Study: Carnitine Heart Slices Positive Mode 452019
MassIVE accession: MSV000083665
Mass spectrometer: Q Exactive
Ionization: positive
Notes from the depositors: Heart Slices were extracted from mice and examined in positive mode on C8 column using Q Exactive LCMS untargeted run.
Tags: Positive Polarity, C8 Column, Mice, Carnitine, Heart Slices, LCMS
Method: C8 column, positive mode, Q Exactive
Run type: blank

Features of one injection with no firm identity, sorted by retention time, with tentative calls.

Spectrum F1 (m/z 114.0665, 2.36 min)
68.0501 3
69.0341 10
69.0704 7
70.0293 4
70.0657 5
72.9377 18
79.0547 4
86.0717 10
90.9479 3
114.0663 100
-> The ion is C4H8N3O+. This scan alone may not settle the call.

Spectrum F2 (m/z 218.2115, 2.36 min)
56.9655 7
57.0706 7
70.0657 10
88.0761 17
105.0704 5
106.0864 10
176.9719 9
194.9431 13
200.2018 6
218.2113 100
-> The ion is C12H28NO2+.

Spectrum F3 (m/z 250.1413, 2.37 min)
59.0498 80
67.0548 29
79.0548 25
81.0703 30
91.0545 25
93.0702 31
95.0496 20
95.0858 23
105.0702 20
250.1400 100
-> Fragments with one fitting formula: 95.0858 C7H11+, 95.0496 C6H7O+, 93.0702 C7H9+, 81.0703 C6H9+, 79.0548 C6H7+, 67.0548 C5H7+, 59.0498 C3H7O+.

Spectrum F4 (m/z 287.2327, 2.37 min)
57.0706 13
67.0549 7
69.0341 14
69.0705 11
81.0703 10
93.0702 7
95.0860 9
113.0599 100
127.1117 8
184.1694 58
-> Tentative composition C15H31N2O3+. Confidence 0.54.
Annotated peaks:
184.1694 C11H22NO+
127.1117 C8H15O+
113.0599 C6H9O2+
95.0860 C7H11+
93.0702 C7H9+
81.0703 C6H9+
69.0705 C5H9+
69.0341 C4H5O+
67.0549 C5H7+
57.0706 C4H9+

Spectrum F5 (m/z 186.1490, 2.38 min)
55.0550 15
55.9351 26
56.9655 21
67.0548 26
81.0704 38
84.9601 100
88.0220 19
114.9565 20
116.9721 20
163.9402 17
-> Tentative composition C10H20NO2+. Some main peaks are unassigned, so the spectrum may be mixed.

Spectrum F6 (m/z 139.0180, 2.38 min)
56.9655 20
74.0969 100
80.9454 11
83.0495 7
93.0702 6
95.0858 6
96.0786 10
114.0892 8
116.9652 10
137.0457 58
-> Likely inorganic or metal-containing ion. This scan alone may not settle the call. Confidence 0.78.

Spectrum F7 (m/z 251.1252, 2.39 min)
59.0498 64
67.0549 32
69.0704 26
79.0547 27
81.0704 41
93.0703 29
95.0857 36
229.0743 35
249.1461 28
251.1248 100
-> C12H20NaO4+; most likely C12H20O4 as [M+Na]+. No structure assigned. Another ion of the same compound would help confirm this. Confidence 0.76.
Annotated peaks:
251.1248 C12H20NaO4+ precursor
95.0857 C7H11+
93.0703 C7H9+
81.0704 C6H9+
79.0547 C6H7+
69.0704 C5H9+
67.0549 C5H7+
59.0498 C3H7O+

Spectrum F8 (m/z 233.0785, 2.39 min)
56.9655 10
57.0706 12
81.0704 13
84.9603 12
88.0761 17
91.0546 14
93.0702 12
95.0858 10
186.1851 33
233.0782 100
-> Tentative composition C11H14NaO4+. Confidence 0.66.
Possible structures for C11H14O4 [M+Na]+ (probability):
Dimethyl carbate, COC(=O)C1C2C=CC(C2)C1C(=O)OC (0.25)
none of these (0.75)
Annotated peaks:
233.0782 C11H14NaO4+ precursor
95.0858 C7H11+
93.0702 C7H9+
91.0546 C7H7+
81.0704 C6H9+
57.0706 C4H9+

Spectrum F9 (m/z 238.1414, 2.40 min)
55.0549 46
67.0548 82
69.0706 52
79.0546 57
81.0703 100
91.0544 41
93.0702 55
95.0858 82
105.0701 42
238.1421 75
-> Tentative composition C11H21NNaO3+. Another ion of the same compound would help confirm this. Confidence 0.76.
Annotated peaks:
238.1421 C11H21NNaO3+ precursor
105.0701 C8H9+
95.0858 C7H11+
93.0702 C7H9+
91.0544 C7H7+
81.0703 C6H9+
79.0546 C6H7+
69.0706 C5H9+
67.0548 C5H7+
55.0549 C4H7+

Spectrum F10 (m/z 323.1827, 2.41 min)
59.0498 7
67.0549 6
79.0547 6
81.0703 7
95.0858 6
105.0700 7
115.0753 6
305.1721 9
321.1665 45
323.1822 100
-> Tentative composition C16H28NaO5+. Another ion of the same compound would help confirm this. Confidence 0.89.
Annotated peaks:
323.1822 C16H28NaO5+ precursor
305.1721 C16H26NaO4+ loss of H2O
115.0753 C6H11O2+
105.0700 C8H9+
95.0858 C7H11+
81.0703 C6H9+
79.0547 C6H7+
67.0549 C5H7+
59.0498 C3H7O+

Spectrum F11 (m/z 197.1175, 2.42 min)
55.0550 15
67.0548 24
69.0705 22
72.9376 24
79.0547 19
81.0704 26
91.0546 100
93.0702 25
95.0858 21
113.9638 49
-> Tentative composition C11H17O3+. This scan alone may not settle the call. Confidence 0.85.
Annotated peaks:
95.0858 C7H11+
93.0702 C7H9+
91.0546 C7H7+
81.0704 C6H9+
79.0547 C6H7+
69.0705 C5H9+
67.0548 C5H7+
55.0550 C4H7+

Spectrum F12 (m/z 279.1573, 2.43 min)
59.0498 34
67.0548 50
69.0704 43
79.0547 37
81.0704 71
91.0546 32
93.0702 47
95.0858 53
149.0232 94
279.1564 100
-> Tentative composition C14H24NaO4+. Confidence 0.72.
Annotated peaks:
279.1564 C14H24NaO4+ precursor
95.0858 C7H11+
93.0702 C7H9+
91.0546 C7H7+
81.0704 C6H9+
79.0547 C6H7+
69.0704 C5H9+
67.0548 C5H7+
59.0498 C3H7O+

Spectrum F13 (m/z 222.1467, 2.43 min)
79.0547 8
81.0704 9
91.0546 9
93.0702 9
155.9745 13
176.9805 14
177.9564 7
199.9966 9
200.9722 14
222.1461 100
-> The ion is C11H21NNaO2+. Another ion of the same compound would help confirm this. Confidence 0.94.
Annotated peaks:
222.1461 C11H21NNaO2+ precursor
93.0702 C7H9+
91.0546 C7H7+
81.0704 C6H9+
79.0547 C6H7+

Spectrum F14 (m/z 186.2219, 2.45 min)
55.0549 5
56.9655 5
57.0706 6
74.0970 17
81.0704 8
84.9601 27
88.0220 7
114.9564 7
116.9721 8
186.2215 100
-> Tentative composition C12H28N+.

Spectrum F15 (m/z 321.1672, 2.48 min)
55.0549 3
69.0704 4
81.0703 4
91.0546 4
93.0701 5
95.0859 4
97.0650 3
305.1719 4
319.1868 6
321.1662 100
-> Tentative composition C16H26NaO5+. Confidence 0.50.
Annotated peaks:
321.1662 C16H26NaO5+ precursor
97.0650 C6H9O+
95.0859 C7H11+
93.0701 C7H9+
91.0546 C7H7+
81.0703 C6H9+
69.0704 C5H9+
55.0549 C4H7+

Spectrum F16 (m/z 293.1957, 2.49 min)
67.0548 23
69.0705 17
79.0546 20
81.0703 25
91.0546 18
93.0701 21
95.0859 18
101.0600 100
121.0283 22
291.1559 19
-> C14H29O6+; most likely C14H28O6 as [M+H]+. No structure assigned. This scan alone may not settle the call. Confidence 0.71.
Annotated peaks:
121.0283 C7H5O2+
101.0600 C5H9O2+
95.0859 C7H11+
93.0701 C7H9+
91.0546 C7H7+
81.0703 C6H9+
79.0546 C6H7+
69.0705 C5H9+
67.0548 C5H7+

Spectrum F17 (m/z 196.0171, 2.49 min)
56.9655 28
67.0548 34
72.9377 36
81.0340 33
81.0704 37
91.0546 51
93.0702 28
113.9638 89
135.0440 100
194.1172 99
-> Fragments with one fitting formula: 91.0546 C7H7+, 81.0340 C5H5O+. Possible markers: 91.0546 (benzyl or tropylium).

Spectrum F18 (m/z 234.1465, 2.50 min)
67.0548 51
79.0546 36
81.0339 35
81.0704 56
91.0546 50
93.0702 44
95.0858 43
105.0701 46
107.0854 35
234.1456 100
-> Tentative composition C12H21NNaO2+. Another ion of the same compound would help confirm this. Confidence 0.89.
Annotated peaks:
234.1456 C12H21NNaO2+ precursor
107.0854 C8H11+
105.0701 C8H9+
95.0858 C7H11+
93.0702 C7H9+
91.0546 C7H7+
81.0704 C6H9+
81.0339 C5H5O+
79.0546 C6H7+
67.0548 C5H7+

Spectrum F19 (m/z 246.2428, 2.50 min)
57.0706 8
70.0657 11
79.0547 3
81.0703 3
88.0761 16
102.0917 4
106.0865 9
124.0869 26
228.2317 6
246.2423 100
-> The ion is C14H32NO2+. Confidence 0.99.
Annotated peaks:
246.2423 C14H32NO2+ precursor
228.2317 C14H30NO+ loss of H2O
81.0703 C6H9+
79.0547 C6H7+
57.0706 C4H9+

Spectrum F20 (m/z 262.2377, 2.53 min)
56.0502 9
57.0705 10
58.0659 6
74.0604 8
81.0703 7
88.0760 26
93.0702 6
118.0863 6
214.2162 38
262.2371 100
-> Tentatively N,N-bis(2-hydroxyethyl)decan-1-amine oxide, CCCCCCCCCC[N+]([O-])(CCO)CCO or a related isomer (C14H31NO3, [M+H]+). This scan alone may not settle the call. Confidence 0.57.
Possible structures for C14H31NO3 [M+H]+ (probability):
N,N-bis(2-hydroxyethyl)decan-1-amine oxide, CCCCCCCCCC[N+]([O-])(CCO)CCO (0.57)
none of these (0.43)
Annotated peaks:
262.2371 C14H32NO3+ precursor
214.2162 C13H28NO+ loss of CH4O2
118.0863 C5H12NO2+
93.0702 C7H9+
88.0760 C4H10NO+
81.0703 C6H9+
74.0604 C3H8NO+
58.0659 C3H8N+
57.0705 C4H9+
56.0502 C3H6N+

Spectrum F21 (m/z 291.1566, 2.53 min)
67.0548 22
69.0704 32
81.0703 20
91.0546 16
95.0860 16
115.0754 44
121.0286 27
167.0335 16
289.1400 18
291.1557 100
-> Tentative composition C15H24NaO4+. Confidence 0.55.
Annotated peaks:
291.1557 C15H24NaO4+ precursor
121.0286 C7H5O2+
115.0754 C6H11O2+
95.0860 C7H11+
91.0546 C7H7+
81.0703 C6H9+
69.0704 C5H9+
67.0548 C5H7+

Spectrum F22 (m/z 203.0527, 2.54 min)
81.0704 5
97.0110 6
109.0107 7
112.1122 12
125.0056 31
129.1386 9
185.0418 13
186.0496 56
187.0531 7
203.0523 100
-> [M+H]+ of C12H10OS, probably Diphenylsulfoxide, [O-][S+](c1ccccc1)c1ccccc1. Confidence 0.79.
Possible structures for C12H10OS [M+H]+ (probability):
Diphenylsulfoxide, [O-][S+](c1ccccc1)c1ccccc1 (0.79)
none of these (0.21)
Annotated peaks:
203.0523 C12H11OS+ precursor
186.0496 C12H10S+•
185.0418 C12H9S+ loss of H2O
125.0056 C6H5OS+ loss of C6H6
109.0107 C6H5S+ loss of C6H6O
97.0110 C5H5S+

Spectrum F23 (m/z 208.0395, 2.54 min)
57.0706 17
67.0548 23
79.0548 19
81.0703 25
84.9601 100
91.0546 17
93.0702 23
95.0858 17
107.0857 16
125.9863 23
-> Fragments with one fitting formula: 67.0548 C5H7+, 57.0706 C4H9+.

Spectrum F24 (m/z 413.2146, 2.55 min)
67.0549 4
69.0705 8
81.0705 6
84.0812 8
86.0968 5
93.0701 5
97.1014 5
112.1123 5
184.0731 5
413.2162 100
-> Fragments with one fitting formula: 112.1123 C7H14N+, 97.1014 C7H13+, 93.0701 C7H9+, 86.0968 C5H12N+, 84.0812 C5H10N+, 81.0705 C6H9+, 69.0705 C5H9+, 67.0549 C5H7+. Possible markers: 84.0812 (lysine or pipecolate immonium).

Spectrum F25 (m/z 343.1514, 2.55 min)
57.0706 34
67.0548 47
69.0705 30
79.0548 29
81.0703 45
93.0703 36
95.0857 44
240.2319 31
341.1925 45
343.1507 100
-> Fragments with one fitting formula: 95.0857 C7H11+, 93.0703 C7H9+, 81.0703 C6H9+, 79.0548 C6H7+, 69.0705 C5H9+, 67.0548 C5H7+, 57.0706 C4H9+.

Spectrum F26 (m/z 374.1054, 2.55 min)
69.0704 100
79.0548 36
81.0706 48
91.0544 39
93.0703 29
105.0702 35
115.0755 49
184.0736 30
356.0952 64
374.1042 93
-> Neutral losses: H2O to 356.0952. Candidate ion formulas, none certain: C13H21NNaO10+ 0.56; C19H20NO5S+ 0.44. Top candidate: [M+Na]+ of C13H21NO10. If C13H21NNaO10+: fragments: 356.0952 C13H19NNaO9+, 115.0755 C6H11O2+, 105.0702 C8H9+, 93.0703 C7H9+, 91.0544 C7H7+, 81.0706 C6H9+, 79.0548 C6H7+, 69.0704 C5H9+.

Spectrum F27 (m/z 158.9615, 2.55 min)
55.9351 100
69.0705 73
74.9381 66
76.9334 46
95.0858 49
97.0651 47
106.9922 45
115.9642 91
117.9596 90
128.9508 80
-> Likely inorganic or metal-containing ion. This scan alone may not settle the call. Confidence 0.78.

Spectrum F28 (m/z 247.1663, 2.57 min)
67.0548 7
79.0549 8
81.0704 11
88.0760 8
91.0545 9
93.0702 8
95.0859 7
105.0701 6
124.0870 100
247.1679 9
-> Tentative composition C12H19N6+. Confidence 0.88.
Annotated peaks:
124.0870 C6H10N3+
105.0701 C8H9+
95.0859 C7H11+
93.0702 C7H9+
91.0545 C7H7+
81.0704 C6H9+
79.0549 C6H7+
67.0548 C5H7+

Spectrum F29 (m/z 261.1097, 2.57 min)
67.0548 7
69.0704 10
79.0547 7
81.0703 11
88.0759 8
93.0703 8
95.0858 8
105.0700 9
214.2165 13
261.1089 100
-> C13H18NaO4+; most likely C13H18O4 as [M+Na]+. No structure assigned. Confidence 0.77.
Annotated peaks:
261.1089 C13H18NaO4+ precursor
105.0700 C8H9+
95.0858 C7H11+
93.0703 C7H9+
81.0703 C6H9+
79.0547 C6H7+
69.0704 C5H9+
67.0548 C5H7+

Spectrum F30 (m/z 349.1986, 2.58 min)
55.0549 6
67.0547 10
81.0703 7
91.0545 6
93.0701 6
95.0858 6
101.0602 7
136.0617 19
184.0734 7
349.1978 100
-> Fragments with one fitting formula: 101.0602 C5H9O2+, 95.0858 C7H11+, 93.0701 C7H9+, 91.0545 C7H7+, 81.0703 C6H9+, 67.0547 C5H7+, 55.0549 C4H7+. Possible markers: 91.0545 (benzyl or tropylium).
